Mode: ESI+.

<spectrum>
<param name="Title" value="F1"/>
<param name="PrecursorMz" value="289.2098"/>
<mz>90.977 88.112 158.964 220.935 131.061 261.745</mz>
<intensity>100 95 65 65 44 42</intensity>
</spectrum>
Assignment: Likely inorganic or metal-containing ion. Confidence 0.80. The spectrum may be mixed. RT = 23.1 min Collision energy 21.

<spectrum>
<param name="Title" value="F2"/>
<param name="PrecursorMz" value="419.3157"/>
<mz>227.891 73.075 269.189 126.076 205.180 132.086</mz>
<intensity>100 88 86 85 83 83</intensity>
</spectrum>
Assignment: Best ion formula, uncertain: C26H43O4+. This scan alone may not settle the call. Some main peaks are unassigned, so the spectrum may be mixed. RT = 23.1 min Collision energy 21.

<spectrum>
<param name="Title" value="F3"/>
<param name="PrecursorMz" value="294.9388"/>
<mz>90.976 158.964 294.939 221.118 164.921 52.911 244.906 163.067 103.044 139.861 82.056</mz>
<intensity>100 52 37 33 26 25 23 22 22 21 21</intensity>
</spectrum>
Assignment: Likely inorganic or metal-containing ion. Confidence 0.65. RT = 23.1 min Collision energy 21.

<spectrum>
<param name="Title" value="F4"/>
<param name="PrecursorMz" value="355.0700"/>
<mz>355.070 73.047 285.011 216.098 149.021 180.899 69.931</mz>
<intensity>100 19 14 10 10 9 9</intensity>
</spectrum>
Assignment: Likely siloxane background ion. This scan alone may not settle the call. Confidence 0.93. RT = 23.1 min Collision energy 21.

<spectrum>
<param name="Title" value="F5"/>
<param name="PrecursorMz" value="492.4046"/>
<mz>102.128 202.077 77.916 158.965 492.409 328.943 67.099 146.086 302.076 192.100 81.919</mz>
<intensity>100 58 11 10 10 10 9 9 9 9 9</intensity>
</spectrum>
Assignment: Best ion formula, uncertain: C30H54NO4+. This scan alone may not settle the call. Confidence 0.86. RT = 23.1 min Collision energy 21.

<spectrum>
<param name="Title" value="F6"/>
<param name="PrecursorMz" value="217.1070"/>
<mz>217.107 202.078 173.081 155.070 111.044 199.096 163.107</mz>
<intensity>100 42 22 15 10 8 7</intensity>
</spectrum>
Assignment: Neutral losses: H2O to 199.096. Best ion formula, uncertain: C10H17O5+. This spectrum alone may not be enough to confirm it. Confidence 0.80. RT = 23.1 min Collision energy 21.
Structure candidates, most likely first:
- bis(2-hydroxyethyl) hexanedioate, O=C(CCCCC(=O)OCCO)OCCO as [M+H-H2O]+: 10%
- Lactone G (AA-DEG), O=C1CCCCC(=O)OCCOCCO1 as [M+H]+: 10%
- 6-[2-(2-hydroxyethoxy)ethoxy]-6-oxohexanoic acid, O=C(O)CCCCC(=O)OCCOCCO as [M+H-H2O]+: 7%
- not listed: 73%

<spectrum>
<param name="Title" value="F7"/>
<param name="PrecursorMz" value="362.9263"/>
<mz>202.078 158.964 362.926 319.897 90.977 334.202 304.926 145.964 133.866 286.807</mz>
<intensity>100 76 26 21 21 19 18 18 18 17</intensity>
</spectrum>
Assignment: Likely salt cluster ion: C5HO6F6Na4+. Confidence 0.87. RT = 23.1 min Collision energy 21.

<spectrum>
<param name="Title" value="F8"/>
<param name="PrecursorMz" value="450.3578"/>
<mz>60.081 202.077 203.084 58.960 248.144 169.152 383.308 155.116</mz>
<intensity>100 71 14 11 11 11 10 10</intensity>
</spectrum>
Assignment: Best ion formula, uncertain: C27H48NO4+. This scan alone may not settle the call. RT = 23.1 min Collision energy 21.

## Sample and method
Source: Homo sapiens; human cytomegalovirus
MS platform: Thermo Orbitrap Exploris 240
Study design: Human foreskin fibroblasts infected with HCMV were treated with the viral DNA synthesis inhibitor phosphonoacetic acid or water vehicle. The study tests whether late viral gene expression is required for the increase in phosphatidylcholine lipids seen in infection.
Sample: dose: 100 ug/mL; treatment: HCMV infection with phosphonoacetic acid; time: 72 hours post infection; material: cultured primary fibroblast cells; method: positive mode, reversed phase C18; strain: primary human foreskin fibroblasts (HFF)
Project: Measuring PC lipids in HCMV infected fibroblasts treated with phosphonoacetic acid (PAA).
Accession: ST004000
